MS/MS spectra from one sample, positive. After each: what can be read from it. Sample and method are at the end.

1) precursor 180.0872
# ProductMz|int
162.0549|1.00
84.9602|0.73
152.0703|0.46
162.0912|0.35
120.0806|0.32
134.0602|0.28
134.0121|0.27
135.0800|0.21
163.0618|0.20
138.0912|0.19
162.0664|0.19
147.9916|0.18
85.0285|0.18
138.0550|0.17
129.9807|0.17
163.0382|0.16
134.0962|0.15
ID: Precursor loses NH3 to 163.0618. No formula scored well. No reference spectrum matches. tR 475 s.

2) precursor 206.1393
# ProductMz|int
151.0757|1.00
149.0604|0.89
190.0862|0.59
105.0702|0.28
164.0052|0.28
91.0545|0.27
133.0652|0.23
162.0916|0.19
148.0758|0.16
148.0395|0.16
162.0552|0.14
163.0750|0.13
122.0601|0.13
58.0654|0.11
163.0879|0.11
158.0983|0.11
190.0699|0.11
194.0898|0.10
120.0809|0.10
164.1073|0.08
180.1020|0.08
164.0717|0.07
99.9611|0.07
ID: Fragments with one fitting formula: 58.0654 C3H8N+. No formula scored well. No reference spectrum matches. tR 474 s.

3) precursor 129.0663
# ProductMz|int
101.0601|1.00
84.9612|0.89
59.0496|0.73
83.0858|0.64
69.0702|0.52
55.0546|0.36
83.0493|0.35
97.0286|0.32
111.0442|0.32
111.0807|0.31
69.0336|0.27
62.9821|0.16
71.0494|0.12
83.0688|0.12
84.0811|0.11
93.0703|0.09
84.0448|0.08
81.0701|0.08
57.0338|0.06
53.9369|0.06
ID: Ion formula C5H9N2O2+; adduct and structure open. tR 473 s.

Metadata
Mass spectrometer: Q Exactive
Preparation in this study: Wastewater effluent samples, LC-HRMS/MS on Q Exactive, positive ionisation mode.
Sample metadata: method: positive mode LC-MS/MS Q Exactive; material: wastewater effluent
Study: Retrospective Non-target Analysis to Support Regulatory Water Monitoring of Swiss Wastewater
